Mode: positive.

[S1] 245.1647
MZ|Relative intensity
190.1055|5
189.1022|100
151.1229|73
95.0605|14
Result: Small ions: 151.1229 C9H15N2+, 95.0605 C5H7N2+. Formula: undetermined. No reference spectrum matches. RT = 12.9 min

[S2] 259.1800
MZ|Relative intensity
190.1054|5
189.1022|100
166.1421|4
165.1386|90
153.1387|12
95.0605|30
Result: Small ions: 165.1386 C10H17N2+, 153.1387 C9H17N2+, 95.0605 C5H7N2+. Formula: undetermined. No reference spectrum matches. RT = 12.9 min

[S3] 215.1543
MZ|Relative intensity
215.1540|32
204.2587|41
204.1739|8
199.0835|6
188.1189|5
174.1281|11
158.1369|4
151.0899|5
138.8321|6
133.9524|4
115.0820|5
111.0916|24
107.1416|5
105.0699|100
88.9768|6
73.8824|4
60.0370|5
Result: Small ions: 111.0916 C6H11N2+, 105.0699 C8H9+. Formula: undetermined. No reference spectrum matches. RT = 14.0 min

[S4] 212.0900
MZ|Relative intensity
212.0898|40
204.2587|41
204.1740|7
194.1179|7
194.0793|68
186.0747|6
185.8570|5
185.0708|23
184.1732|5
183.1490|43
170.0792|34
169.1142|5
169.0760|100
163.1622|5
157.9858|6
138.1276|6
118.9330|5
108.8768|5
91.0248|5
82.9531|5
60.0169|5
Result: Formula: undetermined. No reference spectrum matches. RT = 14.6 min

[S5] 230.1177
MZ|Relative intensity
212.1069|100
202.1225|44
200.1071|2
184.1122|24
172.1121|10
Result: Small ions: 172.1121 C12H14N+. Formula: undetermined. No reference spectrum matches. RT = 13.4 min

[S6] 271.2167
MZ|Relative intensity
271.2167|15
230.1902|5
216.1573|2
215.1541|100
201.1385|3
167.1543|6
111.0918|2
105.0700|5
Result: Small ions: 167.1543 C10H19N2+, 105.0700 C8H9+. Formula: undetermined. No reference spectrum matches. RT = 12.4 min

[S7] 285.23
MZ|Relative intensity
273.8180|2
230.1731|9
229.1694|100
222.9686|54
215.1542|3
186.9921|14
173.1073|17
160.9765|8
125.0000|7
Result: Formula: undetermined. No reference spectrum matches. RT = 14.6 min

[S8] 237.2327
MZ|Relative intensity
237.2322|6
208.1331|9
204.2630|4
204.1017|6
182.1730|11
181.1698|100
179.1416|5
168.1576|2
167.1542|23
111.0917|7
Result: Small ions: 167.1542 C10H19N2+, 111.0917 C6H11N2+. Formula: undetermined. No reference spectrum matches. RT = 12.5 min

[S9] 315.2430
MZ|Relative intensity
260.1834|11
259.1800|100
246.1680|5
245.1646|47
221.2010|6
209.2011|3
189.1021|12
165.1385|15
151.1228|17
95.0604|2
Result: Small ions: 165.1385 C10H17N2+, 151.1228 C9H15N2+. Formula: undetermined. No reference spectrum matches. RT = 12.9 min

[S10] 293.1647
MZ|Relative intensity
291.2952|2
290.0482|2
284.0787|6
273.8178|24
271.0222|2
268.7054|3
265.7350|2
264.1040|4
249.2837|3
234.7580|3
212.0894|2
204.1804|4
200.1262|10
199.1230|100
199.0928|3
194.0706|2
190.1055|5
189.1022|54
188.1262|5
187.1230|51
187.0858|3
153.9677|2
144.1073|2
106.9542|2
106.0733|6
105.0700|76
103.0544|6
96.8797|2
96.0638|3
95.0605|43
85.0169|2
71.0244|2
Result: Small ions: 105.0700 C8H9+, 103.0544 C8H7+, 95.0605 C5H7N2+. Formula: undetermined. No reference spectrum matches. RT = 13.2 min

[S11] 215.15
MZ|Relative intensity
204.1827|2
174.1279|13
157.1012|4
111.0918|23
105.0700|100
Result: Small ions: 111.0918 C6H11N2+, 105.0700 C8H9+. Formula: undetermined. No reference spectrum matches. RT = 12.4 min

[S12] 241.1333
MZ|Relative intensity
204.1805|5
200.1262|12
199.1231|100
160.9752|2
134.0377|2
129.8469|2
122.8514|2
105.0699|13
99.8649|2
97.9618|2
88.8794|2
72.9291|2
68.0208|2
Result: Small ions: 105.0699 C8H9+. Formula: undetermined. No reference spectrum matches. RT = 12.4 min

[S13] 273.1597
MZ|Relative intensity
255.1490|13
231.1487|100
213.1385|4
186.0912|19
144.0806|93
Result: Small ions: 144.0806 C10H10N+. Formula: undetermined. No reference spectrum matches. RT = 12.6 min

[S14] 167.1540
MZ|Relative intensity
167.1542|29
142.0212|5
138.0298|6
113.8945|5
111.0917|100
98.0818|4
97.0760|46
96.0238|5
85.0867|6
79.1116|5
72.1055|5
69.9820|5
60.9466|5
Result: Small ions: 111.0917 C6H11N2+, 97.0760 C5H9N2+. Formula: undetermined. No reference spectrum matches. RT = 12.7 min

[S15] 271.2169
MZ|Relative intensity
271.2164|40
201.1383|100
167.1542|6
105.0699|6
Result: Small ions: 167.1542 C10H19N2+, 105.0699 C8H9+. Formula: undetermined. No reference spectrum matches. RT = 13.2 min

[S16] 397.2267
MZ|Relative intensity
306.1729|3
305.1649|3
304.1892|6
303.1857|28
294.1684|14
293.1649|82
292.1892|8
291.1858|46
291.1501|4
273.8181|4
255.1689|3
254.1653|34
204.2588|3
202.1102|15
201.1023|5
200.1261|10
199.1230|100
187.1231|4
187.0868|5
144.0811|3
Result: Formula: undetermined. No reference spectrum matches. RT = 14.2 min

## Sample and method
Organism listed for the study: Bacteria
Acquired on: LTQ Orbitrap
Study design: Spore-forming bacteria isolated from marine sediments were fermented and their ethyl acetate extracts profiled by LC-HRMS/MS. Molecular networking was used to compare secondary metabolite production between isolation locations and strains, with medium blanks as controls.
Preparation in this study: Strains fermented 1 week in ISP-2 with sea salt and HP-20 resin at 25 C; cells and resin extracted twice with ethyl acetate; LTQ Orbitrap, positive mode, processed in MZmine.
Medium: ISP-2 broth with sea salt
Strain: isolate KP122
Method: LTQ Orbitrap positive mode
Material: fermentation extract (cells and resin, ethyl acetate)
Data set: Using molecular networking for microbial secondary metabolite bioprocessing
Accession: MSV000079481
